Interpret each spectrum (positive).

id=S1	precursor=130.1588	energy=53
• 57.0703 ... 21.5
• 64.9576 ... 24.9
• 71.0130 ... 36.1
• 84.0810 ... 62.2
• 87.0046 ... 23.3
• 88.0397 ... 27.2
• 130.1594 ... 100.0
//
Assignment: Composition C8H20N+; not identified further. This scan alone may not settle the call. Much of the strong signal is not assigned to this ion. The spectrum may be mixed. It comes off at 1627 s.

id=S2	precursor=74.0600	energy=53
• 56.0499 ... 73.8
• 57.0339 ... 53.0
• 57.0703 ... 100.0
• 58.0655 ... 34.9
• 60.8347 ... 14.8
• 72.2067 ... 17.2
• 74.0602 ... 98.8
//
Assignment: Ion C3H8NO+, likely [M+H]+ of C3H7NO; structure open. The spectrum may be mixed. It comes off at 1627 s.

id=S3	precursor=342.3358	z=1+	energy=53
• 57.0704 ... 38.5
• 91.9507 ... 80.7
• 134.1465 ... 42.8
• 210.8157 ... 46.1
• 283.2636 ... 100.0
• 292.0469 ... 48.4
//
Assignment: Composition C21H44NO2+; not identified further. This scan alone may not settle the call. Much of the strong signal is not assigned to this ion. It comes off at 1627 s.

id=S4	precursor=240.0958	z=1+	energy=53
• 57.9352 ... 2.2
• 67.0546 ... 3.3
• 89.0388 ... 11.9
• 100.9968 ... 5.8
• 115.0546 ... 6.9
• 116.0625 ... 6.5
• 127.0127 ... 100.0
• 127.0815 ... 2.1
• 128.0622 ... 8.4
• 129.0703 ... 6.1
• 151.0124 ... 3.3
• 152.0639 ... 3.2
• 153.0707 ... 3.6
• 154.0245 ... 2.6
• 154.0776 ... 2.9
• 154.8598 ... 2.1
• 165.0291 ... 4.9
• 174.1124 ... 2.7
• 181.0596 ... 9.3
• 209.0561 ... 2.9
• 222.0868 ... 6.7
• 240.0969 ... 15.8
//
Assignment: Composition C13H17ClNO+; not identified further. What was isolated is the M+2 isotope of that ion. It comes off at 1630 s.

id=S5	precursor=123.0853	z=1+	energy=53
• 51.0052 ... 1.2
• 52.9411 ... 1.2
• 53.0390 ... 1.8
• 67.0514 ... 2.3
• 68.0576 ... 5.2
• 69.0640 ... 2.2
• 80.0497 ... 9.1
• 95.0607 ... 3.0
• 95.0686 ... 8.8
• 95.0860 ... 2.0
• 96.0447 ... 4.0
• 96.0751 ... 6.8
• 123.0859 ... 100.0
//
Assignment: Mass differences fit HCN to 96.0751. No confident formula. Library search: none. It comes off at 1630 s.

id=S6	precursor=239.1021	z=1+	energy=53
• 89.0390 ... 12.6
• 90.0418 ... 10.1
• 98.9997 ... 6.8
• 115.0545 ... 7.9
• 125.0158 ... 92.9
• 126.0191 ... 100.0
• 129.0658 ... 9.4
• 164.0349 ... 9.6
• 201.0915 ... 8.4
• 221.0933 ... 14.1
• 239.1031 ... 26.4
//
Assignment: Composition C13H17ClNO+; not identified further. What was isolated is the M+1 isotope of that ion. It comes off at 1630 s.

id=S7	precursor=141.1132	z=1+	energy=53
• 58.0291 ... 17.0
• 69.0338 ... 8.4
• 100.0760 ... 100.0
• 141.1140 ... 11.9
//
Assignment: Tentative composition C6H13N4+. Much of the strong signal is not assigned to this ion. It comes off at 1631 s.

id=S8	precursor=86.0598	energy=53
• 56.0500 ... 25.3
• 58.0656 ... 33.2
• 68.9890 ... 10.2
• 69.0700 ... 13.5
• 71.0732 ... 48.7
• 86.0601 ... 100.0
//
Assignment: Ion C4H8NO+, likely [M+H]+ of C4H7NO; structure open. The spectrum may be mixed. It comes off at 1631 s.

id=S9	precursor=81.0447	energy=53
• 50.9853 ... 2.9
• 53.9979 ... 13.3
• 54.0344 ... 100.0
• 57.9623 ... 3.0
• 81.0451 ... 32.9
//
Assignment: Tentative composition C4H5N2+. (p = 0.77). It comes off at 1633 s.
Assigned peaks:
81.0451: precursor
54.0344: C3H4N+ (loss of HCN)
Ranked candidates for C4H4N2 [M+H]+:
Pyrimidine, c1cncnc1 0.37
Pyrazine, c1cnccn1 0.12
Pyridazine, c1ccnnc1 0.04
not listed 0.47

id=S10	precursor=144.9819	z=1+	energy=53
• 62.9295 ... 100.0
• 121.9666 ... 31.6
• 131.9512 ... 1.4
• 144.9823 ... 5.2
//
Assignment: Reads as inorganic or metal-containing ion. This scan alone may not settle the call. (p = 0.78). It comes off at 1633 s.

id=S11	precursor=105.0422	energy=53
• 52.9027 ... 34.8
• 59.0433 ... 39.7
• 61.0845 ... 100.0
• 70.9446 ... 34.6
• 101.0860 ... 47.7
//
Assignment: Tentative composition C4H6N2Na+. Another ion of the same compound would help confirm this. Much of the strong signal is not assigned to this ion. It comes off at 1634 s.

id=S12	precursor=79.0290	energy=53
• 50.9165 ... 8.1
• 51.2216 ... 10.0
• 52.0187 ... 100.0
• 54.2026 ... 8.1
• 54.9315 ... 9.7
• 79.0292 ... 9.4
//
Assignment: Ion C4H3N2+, likely [M+H]+ of C4H2N2; structure open. (p = 0.79). It comes off at 1634 s.
Assigned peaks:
79.0292: precursor
52.0187: C3H2N+ (loss of HCN)

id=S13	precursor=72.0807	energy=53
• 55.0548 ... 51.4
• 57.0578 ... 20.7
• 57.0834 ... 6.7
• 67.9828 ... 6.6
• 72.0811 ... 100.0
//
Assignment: Ion C4H10N+, likely [M+H]+ of C4H9N; structure open. (p = 0.80). It comes off at 1634 s.
Assigned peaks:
72.0811: precursor
55.0548: C4H7+ (loss of NH3)
Ranked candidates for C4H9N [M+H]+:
Pyrrolidine, C1CCNC1 0.14
not listed 0.86

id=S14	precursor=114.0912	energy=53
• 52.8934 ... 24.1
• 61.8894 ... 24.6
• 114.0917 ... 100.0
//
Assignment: Tentative composition C6H12NO+. This scan alone may not settle the call. The spectrum may be mixed. It comes off at 1634 s.

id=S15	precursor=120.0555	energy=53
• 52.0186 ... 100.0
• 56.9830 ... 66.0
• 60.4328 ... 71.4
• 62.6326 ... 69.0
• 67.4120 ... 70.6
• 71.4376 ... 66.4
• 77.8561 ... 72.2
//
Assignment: Composition C6H6N3+; not identified further. This scan alone may not settle the call. Much of the strong signal is not assigned to this ion. It comes off at 1634 s.

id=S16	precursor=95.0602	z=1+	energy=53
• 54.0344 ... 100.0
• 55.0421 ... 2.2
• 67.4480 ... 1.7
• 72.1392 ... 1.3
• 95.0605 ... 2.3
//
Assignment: Composition C5H7N2+; not identified further. (p = 1.00). It comes off at 1637 s.
Assigned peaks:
95.0605: precursor
54.0344: C3H4N+ (loss of C2H3N)

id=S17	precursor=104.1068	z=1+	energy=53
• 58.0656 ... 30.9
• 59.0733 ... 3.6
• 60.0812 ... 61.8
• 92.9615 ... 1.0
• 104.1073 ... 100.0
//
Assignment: Tentatively Choline, C[N+](C)(C)CCO (C5H14NO, [M]+). Likely class: Organonitrogen compounds. (p = 0.67). It comes off at 1637 s.
Assigned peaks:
104.1073: precursor
60.0812: C3H10N+ (loss of C2H4O)
58.0656: C3H8N+ (loss of C2H6O)
Ranked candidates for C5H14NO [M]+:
Choline, C[N+](C)(C)CCO 0.67
not listed 0.33

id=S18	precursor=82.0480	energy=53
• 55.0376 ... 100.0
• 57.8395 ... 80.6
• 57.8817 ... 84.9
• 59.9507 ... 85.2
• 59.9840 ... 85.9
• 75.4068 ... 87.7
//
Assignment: Composition C4H5N2+; not identified further. What was isolated is the M+1 isotope of that ion. It comes off at 1637 s.

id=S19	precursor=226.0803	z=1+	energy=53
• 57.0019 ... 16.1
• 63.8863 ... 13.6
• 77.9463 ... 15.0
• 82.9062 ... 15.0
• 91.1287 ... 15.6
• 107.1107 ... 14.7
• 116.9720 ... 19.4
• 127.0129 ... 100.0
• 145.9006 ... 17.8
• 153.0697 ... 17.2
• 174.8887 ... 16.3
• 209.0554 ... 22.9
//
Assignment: Composition C12H15ClNO+; not identified further. What was isolated is the M+2 isotope of that ion. It comes off at 1637 s.

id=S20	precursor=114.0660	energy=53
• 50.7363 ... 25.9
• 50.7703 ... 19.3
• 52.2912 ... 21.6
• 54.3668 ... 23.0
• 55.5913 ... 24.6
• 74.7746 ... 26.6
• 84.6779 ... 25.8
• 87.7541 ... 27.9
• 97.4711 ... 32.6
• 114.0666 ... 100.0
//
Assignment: Tentative composition C4H8N3O+. This scan alone may not settle the call. The spectrum may be mixed. It comes off at 1637 s.

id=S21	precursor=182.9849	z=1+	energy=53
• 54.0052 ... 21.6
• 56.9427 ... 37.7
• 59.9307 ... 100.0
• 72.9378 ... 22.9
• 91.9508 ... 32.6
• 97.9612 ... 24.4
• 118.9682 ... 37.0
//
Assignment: Reads as inorganic or metal-containing ion. (p = 0.80). It comes off at 1640 s.

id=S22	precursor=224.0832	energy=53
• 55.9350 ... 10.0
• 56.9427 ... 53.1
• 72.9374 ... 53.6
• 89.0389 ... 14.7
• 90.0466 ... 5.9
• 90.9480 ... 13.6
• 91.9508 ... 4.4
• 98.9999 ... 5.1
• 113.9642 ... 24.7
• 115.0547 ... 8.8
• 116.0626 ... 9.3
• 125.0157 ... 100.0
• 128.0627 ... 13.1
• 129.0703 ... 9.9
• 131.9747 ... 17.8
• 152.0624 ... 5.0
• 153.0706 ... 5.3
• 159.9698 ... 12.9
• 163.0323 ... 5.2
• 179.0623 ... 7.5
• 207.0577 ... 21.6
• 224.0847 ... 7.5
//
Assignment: Composition C12H15ClNO+; not identified further. Much of the strong signal is not assigned to this ion. It comes off at 1640 s.

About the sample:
Species: Rattus norvegicus
MS platform: Thermo Q Exactive Orbitrap
Study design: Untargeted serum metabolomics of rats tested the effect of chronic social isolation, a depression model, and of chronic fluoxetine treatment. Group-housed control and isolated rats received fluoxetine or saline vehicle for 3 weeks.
Sample metadata: dose: 15 mg/kg/day; material: serum; treatment: fluoxetine; health: control (group housed); time: 3 weeks treatment
Title: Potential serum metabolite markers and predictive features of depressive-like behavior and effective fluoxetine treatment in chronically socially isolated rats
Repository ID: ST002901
